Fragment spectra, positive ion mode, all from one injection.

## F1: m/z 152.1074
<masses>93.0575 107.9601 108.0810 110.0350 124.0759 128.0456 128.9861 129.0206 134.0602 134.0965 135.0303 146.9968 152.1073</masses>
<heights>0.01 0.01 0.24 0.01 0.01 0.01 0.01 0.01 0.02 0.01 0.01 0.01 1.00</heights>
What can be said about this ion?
C9H14NO+; most likely C9H13NO as [M+H]+. No structure assigned. Retention time: 23 s.
Peaks: 108.0810 = C7H10N+ (C2H4O lost); 134.0965 = C9H12N+ (H2O lost); 152.1073 = C9H14NO+ (precursor)

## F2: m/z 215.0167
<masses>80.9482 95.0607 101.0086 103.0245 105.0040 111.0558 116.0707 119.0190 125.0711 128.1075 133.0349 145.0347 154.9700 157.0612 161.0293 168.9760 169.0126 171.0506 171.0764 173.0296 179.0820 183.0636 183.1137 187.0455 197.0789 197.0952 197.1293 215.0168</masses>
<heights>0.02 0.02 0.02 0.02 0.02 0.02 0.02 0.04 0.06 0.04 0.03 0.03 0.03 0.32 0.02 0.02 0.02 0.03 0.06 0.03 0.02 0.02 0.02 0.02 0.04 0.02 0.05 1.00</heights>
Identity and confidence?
Ion formula probably C6H8NaO7+. This scan alone may not settle the call. Retention time: 23 s.

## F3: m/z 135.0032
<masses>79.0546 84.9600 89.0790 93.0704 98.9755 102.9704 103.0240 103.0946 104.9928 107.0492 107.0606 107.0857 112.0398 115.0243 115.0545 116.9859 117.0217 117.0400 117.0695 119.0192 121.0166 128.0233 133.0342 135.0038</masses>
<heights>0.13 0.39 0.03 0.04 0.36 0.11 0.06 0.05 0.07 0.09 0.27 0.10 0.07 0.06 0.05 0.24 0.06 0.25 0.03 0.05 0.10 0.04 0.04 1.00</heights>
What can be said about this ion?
Mass differences fit CH2O to 104.9928. Retention time: 23 s.

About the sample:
Study organism: Homo sapiens
Instrument: Q Exactive
Preparation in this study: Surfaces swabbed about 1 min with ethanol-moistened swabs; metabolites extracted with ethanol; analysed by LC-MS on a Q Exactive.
Setting: house
Material: surface swab
Extract: ethanol
Dataset: Homechem LCMS data
Keywords: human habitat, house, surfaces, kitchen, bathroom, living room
